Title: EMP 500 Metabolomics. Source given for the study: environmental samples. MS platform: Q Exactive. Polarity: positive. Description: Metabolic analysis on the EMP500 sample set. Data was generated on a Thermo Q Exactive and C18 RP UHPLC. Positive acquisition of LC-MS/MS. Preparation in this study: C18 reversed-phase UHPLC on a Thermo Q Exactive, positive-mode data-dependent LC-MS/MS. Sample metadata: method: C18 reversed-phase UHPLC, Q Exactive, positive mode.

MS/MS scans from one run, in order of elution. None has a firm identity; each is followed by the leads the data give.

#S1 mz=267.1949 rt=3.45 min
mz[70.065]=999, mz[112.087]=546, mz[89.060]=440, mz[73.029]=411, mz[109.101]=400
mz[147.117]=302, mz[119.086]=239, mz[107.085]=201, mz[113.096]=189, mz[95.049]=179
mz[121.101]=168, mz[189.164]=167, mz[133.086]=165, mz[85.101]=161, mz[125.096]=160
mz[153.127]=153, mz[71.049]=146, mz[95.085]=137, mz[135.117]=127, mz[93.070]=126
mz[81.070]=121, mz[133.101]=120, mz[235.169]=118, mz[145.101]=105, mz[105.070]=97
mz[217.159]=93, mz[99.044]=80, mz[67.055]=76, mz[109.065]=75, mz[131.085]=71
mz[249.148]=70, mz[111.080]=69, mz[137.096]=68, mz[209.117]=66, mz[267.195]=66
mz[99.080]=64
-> Precursor loses CH4O to 235.169. By mass alone: 147.117 C11H15+, 135.117 C10H15+, 133.101 C10H13+, 121.101 C9H13+, 119.086 C9H11+, 109.101 C8H13+, 107.085 C8H11+, 105.070 C8H9+, 95.085 C7H11+, 93.070 C7H9+, 89.060 C4H9O2+, 85.101 C6H13+, 81.070 C6H9+, 73.029 C3H5O2+, 71.049 C4H7O+, 67.055 C5H7+. Commonly read as 89.060 (polyethylene glycol unit), though other structures fit.

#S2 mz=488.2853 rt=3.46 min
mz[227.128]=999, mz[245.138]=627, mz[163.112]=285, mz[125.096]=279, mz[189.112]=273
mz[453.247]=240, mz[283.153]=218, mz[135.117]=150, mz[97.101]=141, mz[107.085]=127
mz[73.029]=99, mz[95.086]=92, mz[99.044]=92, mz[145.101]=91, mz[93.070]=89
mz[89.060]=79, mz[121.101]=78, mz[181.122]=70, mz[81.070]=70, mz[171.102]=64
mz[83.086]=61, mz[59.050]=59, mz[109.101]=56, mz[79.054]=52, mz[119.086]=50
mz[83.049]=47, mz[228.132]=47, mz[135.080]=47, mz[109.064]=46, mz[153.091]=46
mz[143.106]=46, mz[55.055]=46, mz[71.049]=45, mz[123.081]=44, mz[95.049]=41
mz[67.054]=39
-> C24H42NO9+; most likely C24H38O9 as [M+NH4]+. No structure assigned. Another ion of the same compound would help confirm this. Estimated probability 0.70.
Peaks:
  453.247 C24H37O8+
  283.153 C15H23O5+
  245.138 C12H21O5+
  227.128 C12H19O4+
  189.112 C9H17O4+
  181.122 C11H17O2+
  171.102 C9H15O3+
  163.112 C11H15O+
  153.091 C9H13O2+
  145.101 C11H13+
  143.106 C8H15O2+
  135.117 C10H15+
  135.080 C9H11O+
  125.096 C8H13O+
  123.081 C8H11O+
  121.101 C9H13+
  119.086 C9H11+
  109.101 C8H13+
  109.064 C7H9O+
  107.085 C8H11+
  99.044 C5H7O2+
  97.101 C7H13+
  95.086 C7H11+
  95.049 C6H7O+
  93.070 C7H9+
  89.060 C4H9O2+
  83.086 C6H11+
  83.049 C5H7O+
  81.070 C6H9+
  79.054 C6H7+
  73.029 C3H5O2+
  71.049 C4H7O+
  59.050 C3H7O+
  55.055 C4H7+

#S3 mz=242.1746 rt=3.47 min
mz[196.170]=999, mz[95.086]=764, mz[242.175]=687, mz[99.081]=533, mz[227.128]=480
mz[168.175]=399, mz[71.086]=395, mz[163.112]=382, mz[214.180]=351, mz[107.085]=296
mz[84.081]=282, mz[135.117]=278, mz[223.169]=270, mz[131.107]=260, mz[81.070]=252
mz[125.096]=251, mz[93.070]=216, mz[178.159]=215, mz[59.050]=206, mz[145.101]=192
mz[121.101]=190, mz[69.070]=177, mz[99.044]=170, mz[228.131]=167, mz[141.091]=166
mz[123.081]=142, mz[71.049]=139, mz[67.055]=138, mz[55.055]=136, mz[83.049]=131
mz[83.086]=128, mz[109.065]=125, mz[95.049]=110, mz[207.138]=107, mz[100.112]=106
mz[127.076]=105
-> C13H24NO3+; most likely C13H23NO3 as [M+H]+. No structure assigned. Estimated probability 0.72.
Peaks:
  242.175 C13H24NO3+ precursor
  214.180 C12H24NO2+
  207.138 C13H19O2+
  196.170 C12H22NO+
  178.159 C12H20N+
  168.175 C11H22N+
  163.112 C11H15O+
  145.101 C11H13+
  141.091 C8H13O2+
  135.117 C10H15+
  131.107 C7H15O2+
  127.076 C7H11O2+
  125.096 C8H13O+
  123.081 C8H11O+
  121.101 C9H13+
  109.065 C7H9O+
  107.085 C8H11+
  100.112 C6H14N+
  99.081 C6H11O+
  99.044 C5H7O2+
  95.086 C7H11+
  95.049 C6H7O+
  93.070 C7H9+
  84.081 C5H10N+
  83.086 C6H11+
  83.049 C5H7O+
  81.070 C6H9+
  71.086 C5H11+
  71.049 C4H7O+
  69.070 C5H9+
  67.055 C5H7+
  59.050 C3H7O+
  55.055 C4H7+
